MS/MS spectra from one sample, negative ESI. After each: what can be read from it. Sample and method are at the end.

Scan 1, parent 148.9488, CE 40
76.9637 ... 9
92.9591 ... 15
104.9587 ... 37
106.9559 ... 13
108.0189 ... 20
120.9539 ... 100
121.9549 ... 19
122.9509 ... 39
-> Reads as inorganic or metal-containing ion. RT 201 s.

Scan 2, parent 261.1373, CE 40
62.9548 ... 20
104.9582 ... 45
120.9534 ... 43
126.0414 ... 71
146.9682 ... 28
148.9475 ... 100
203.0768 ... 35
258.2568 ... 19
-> Reads as inorganic or metal-containing ion. RT 201 s.

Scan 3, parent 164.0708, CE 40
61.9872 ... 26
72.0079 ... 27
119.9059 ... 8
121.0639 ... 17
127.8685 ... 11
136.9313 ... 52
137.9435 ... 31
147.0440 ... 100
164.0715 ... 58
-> Ion formula C9H10NO2-; adduct and structure open. The spectrum may be mixed. RT 200 s.

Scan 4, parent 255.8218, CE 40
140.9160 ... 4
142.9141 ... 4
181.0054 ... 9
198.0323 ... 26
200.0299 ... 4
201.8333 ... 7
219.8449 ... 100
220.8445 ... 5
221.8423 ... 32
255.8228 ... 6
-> Reads as inorganic or metal-containing ion. The spectrum may be mixed. RT 201 s.

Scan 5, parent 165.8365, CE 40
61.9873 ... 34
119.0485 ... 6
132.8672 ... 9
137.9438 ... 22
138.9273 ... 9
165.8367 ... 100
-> Reads as inorganic or metal-containing ion. RT 201 s.

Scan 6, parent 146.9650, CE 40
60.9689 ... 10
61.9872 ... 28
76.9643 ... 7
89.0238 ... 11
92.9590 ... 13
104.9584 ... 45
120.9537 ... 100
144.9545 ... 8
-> Reads as inorganic or metal-containing ion. RT 201 s.

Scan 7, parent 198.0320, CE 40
72.0080 ... 52 (C2H2NO2-)
125.0153 ... 34 (C7H6Cl- loss of C2H3NO2)
137.0153 ... 24 (C8H6Cl- loss of CH3NO2)
160.8413 ... 22
162.0553 ... 18 (C9H8NO2- loss of HCl)
162.8383 ... 68
164.8352 ... 15
181.0054 ... 100 (C9H6ClO2- loss of NH3)
183.0026 ... 22
198.0320 ... 59 (C9H9ClNO2- precursor)
-> [M-H]- of C9H10ClNO2; best candidate, uncertain: 2-Chloro-phenylalanine, NC(Cc1ccccc1Cl)C(=O)O. Likely class: Carboxylic acids and derivatives. RT 200 s.
Ranked candidates for C9H10ClNO2 [M-H]-: 2-Chloro-phenylalanine, NC(Cc1ccccc1Cl)C(=O)O (68%) | Fenclonine, NC(Cc1ccc(Cl)cc1)C(=O)O (4%) | other (28%)

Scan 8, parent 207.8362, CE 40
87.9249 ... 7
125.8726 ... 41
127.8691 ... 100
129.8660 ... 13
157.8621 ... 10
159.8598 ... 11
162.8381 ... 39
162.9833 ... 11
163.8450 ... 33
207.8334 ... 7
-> Reads as inorganic or metal-containing ion. RT 200 s.

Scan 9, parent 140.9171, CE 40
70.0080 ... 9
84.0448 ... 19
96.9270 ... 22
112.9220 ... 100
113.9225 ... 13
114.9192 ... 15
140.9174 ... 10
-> Reads as inorganic or metal-containing ion. RT 199 s.

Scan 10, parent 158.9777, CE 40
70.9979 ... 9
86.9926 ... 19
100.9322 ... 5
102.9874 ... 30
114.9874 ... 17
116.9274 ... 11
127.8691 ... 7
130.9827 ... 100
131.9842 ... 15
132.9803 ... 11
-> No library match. No formula scored well. Precursor loses CO to 130.9827, CO2 to 114.9874. RT 200 s.

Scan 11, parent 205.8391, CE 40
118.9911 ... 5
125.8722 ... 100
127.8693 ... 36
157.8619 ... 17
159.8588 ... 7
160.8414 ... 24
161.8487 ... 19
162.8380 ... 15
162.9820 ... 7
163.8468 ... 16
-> Reads as inorganic or metal-containing ion. RT 200 s.

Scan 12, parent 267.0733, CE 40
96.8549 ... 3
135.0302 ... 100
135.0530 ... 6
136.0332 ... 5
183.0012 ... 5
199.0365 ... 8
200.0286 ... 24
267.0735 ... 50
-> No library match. Formula candidates: C10H11N4O5- (score 0.55, explains 54%). Top candidate: [M-H]- of C10H12N4O5. Precursor loses C5H8O4 to 135.0302. RT 199 s.

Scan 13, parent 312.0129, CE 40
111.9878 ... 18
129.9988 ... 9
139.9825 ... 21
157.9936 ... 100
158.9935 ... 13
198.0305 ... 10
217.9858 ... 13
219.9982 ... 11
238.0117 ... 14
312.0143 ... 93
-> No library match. Formula candidates: C10H15ClNO4S2- (score 0.09, explains 59%). Precursor loses C2H2O3 to 238.0117. RT 201 s.

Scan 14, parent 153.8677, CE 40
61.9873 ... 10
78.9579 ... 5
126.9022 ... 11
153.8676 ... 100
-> Reads as inorganic or metal-containing ion. RT 200 s.

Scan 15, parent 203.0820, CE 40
72.0080 ... 10 (C2H2NO2-)
74.0235 ... 25 (C2H4NO2- glycinate)
116.0494 ... 85 (C8H6N- (*c1c[nH]c2ccccc12))
117.0528 ... 9
129.0035 ... 13
142.0649 ... 19 (C10H8N- loss of CH3NO2)
157.0004 ... 16
159.0909 ... 18 (C10H11N2- loss of CO2)
166.8344 ... 5
203.0820 ... 100 (C11H11N2O2- precursor)
-> [M-H]- of C11H12N2O2, probably Tryptophan, NC(Cc1c[nH]c2ccccc12)C(=O)O. RT 200 s.
Ranked candidates for C11H12N2O2 [M-H]-: Tryptophan, NC(Cc1c[nH]c2ccccc12)C(=O)O (89%) | other (11%)

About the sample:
Organism: Homo sapiens
MS platform: Thermo Orbitrap Exploris 120
Study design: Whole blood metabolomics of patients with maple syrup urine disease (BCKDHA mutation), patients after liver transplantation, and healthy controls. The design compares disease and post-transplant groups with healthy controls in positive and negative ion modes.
Sample: material: whole blood; method: negative ion mode, C18; chromatography: Reversed phase; ACQUITY UPLC BEH C18 (100 x 2.1mm,1.7um)
Project: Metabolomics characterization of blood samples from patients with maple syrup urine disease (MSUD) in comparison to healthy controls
